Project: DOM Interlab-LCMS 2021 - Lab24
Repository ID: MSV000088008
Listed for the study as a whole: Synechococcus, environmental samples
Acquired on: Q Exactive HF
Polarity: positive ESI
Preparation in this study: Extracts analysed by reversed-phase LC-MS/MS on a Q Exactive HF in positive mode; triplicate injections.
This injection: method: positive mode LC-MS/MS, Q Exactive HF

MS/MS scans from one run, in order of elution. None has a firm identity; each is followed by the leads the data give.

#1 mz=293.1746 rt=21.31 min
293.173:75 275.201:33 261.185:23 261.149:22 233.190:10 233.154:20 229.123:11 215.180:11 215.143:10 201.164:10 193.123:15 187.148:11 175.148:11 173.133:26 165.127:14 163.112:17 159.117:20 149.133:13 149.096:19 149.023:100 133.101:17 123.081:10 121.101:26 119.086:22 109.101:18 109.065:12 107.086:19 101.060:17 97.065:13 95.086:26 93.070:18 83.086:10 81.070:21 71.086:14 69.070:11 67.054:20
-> Precursor loses CH4O to 261.149, C2H4O2 to 233.154. Small ions: 173.133 C13H17+, 121.101 C9H13+, 119.086 C9H11+, 95.086 C7H11+, 81.070 C6H9+. Formula: undetermined. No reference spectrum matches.

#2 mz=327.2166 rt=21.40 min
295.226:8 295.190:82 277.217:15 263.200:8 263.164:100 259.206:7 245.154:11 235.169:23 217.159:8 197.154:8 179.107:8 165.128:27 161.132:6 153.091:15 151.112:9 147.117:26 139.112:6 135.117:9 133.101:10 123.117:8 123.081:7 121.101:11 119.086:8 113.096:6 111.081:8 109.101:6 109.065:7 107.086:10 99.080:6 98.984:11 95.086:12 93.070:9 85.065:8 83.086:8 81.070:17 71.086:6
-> Precursor loses CH4O to 295.190. Peaks explained: 295.190 C17H27O4+, 263.164 C16H23O3+, 235.169 C15H23O2+, 165.128 C11H17O+, 147.117 C11H15+, 81.070 C6H9+. Likely formula C18H30O5 ([M+H]+, ion C18H31O5+).

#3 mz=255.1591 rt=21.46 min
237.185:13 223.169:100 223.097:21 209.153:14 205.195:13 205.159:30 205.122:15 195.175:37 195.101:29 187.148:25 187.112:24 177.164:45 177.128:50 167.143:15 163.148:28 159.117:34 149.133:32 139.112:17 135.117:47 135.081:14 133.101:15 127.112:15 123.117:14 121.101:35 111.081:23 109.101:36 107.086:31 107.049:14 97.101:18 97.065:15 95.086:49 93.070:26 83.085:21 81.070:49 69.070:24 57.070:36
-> Precursor loses CH2O2 to 209.153, C5H8O4 to 123.117, C6H10O4 to 109.101. Assigned ions: 177.128 C12H17O+, 135.117 C10H15+, 95.086 C7H11+, 81.070 C6H9+. Tentative composition C14H23O4+.

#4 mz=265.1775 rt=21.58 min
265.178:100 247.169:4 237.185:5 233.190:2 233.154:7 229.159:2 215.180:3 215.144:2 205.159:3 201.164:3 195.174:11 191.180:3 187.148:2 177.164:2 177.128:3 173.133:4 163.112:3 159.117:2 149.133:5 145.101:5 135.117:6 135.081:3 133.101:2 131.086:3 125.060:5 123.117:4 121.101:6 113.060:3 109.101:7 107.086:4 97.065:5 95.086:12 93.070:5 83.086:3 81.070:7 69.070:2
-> Likely formula C14H26O3 ([M+Na]+, ion C14H26NaO3+). Another ion of the same compound would help confirm this.

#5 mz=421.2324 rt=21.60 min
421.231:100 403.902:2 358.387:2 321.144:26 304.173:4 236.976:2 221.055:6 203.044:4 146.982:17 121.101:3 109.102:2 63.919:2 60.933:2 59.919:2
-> Main product ions: 321.144 C12H27NaO6P+, 221.055 C6H15NaO5P+, 203.044 C6H13NaO4P+, 146.982 C2H5NaO4P+. Tentatively Tri(butoxyethyl)phosphate, CCCCOCCOP(=O)(OCCOCCCC)OCCOCCCC (C18H39O7P, [M+Na]+).
Ranked candidates for C18H39O7P [M+Na]+: Tri(butoxyethyl)phosphate, CCCCOCCOP(=O)(OCCOCCCC)OCCOCCCC, p=0.58; none of these, p=0.42

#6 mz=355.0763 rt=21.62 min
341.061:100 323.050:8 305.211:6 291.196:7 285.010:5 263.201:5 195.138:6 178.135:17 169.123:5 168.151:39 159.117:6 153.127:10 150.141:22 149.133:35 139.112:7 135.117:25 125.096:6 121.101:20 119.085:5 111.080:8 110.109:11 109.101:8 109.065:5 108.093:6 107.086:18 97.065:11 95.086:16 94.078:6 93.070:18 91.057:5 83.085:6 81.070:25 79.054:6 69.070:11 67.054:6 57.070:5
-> Small ions: 149.133 C11H17+, 135.117 C10H15+, 121.101 C9H13+, 107.086 C8H11+, 81.070 C6H9+. Ranked ion formulas (unconfirmed): C17H20ClO4S+ 0.13. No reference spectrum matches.

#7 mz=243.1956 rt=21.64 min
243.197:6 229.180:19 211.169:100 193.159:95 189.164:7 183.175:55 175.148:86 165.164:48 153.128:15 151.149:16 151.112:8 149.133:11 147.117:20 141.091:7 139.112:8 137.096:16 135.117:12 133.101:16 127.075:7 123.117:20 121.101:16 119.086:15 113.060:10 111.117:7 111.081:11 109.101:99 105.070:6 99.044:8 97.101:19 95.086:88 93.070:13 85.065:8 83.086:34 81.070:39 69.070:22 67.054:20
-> Precursor loses CH4O to 211.169, C2H4O2 to 183.175. Assigned ions: 211.169 C13H23O2+, 193.159 C13H21O+, 183.175 C12H23O+, 175.148 C13H19+, 109.101 C8H13+, 95.086 C7H11+. Likely formula C14H26O3 ([M+H]+, ion C14H27O3+).

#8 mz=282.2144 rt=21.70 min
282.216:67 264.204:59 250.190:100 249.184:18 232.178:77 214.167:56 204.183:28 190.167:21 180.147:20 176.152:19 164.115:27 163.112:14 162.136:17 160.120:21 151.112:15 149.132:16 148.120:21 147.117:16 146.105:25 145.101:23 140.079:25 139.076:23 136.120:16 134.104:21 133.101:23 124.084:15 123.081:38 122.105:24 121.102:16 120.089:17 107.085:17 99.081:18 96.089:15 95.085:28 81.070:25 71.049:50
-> Precursor loses H2O to 264.204. Small ions: 99.081 C6H11O+, 81.070 C6H9+, 71.049 C4H7O+. Formula: undetermined. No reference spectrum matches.

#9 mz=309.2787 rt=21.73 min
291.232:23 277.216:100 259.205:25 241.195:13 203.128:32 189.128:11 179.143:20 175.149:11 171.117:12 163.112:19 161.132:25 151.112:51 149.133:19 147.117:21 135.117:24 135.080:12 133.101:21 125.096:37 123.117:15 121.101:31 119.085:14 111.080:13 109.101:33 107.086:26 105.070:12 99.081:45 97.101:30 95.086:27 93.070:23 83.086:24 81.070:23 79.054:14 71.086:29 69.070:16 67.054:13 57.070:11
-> Main product ions: 151.112 C10H15O+, 99.081 C6H11O+. Composition C20H37O2+; not identified further.

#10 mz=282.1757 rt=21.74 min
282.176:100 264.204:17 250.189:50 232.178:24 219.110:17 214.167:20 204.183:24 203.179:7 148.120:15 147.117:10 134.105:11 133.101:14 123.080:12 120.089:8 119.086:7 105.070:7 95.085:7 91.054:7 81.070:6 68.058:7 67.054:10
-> Tentative composition C14H26NaO4+. What was isolated is the M+1 isotope of that ion.

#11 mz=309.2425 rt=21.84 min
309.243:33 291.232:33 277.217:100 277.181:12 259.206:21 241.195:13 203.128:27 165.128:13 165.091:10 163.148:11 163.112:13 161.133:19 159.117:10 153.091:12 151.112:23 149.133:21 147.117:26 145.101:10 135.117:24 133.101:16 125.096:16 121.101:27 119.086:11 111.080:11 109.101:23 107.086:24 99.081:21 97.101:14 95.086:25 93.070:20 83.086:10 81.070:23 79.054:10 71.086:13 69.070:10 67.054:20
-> Precursor loses H2O to 291.232, CH4O to 277.217. Main product ions: 291.232 C19H31O2+, 277.217 C18H29O2+, 147.117 C11H15+, 121.101 C9H13+, 107.086 C8H11+, 95.086 C7H11+. Likely the lipid FA 18:3;O methyl ester (C19H32O3, [M+H]+).

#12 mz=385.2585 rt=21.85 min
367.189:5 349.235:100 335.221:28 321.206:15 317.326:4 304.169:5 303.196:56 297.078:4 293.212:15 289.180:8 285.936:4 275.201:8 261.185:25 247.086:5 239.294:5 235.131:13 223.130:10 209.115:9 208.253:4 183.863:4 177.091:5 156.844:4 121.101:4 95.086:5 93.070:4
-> Main product ions: 335.221 C20H31O4+, 321.206 C19H29O4+, 303.196 C19H27O3+, 293.212 C18H29O3+, 289.180 C18H25O3+, 275.201 C18H27O2+. Tentative composition C21H37O6+.

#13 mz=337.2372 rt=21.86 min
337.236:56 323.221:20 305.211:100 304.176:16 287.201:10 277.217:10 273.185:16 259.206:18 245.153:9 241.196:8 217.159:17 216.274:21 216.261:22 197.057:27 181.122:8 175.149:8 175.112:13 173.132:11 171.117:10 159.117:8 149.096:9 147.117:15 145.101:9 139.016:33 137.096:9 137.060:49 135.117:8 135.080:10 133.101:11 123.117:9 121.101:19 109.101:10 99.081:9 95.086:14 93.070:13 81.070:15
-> Precursor loses CH4O to 305.211. Assigned ions: 323.221 C19H31O4+, 305.211 C19H29O3+, 137.060 C8H9O2+, 121.101 C9H13+. Tentative composition C20H33O4+.

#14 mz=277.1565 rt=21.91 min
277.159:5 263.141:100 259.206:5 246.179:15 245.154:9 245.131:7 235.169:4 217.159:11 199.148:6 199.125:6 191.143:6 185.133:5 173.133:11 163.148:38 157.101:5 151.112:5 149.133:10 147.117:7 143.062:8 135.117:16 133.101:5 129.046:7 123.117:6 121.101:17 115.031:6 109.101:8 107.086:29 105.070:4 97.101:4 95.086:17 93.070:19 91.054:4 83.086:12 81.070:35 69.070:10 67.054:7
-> Small ions: 163.148 C12H19+, 107.086 C8H11+, 95.086 C7H11+, 93.070 C7H9+, 81.070 C6H9+. Ranked ion formulas (unconfirmed): C13H26O4P+ 0.11. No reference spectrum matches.

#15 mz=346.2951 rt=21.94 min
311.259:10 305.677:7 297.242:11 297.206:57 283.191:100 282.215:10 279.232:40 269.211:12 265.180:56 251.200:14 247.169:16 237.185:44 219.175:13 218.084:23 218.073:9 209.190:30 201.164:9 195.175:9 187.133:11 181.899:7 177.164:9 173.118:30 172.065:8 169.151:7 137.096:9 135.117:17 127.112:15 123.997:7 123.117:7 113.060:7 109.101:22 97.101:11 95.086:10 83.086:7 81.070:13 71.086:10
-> Precursor loses H2O + NH3 to 311.259. Composition C19H40NO4+; not identified further. Another ion of the same compound would help confirm this. Much of the strong signal is not assigned to this ion.

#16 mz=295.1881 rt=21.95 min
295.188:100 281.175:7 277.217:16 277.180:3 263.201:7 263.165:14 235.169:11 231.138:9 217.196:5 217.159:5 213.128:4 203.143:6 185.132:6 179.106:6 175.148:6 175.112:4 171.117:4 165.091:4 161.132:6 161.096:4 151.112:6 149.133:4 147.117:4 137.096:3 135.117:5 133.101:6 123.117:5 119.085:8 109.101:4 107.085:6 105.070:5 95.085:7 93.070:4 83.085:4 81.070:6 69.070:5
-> Likely formula C15H28O4 ([M+Na]+, ion C15H28NaO4+). Another ion of the same compound would help confirm this.
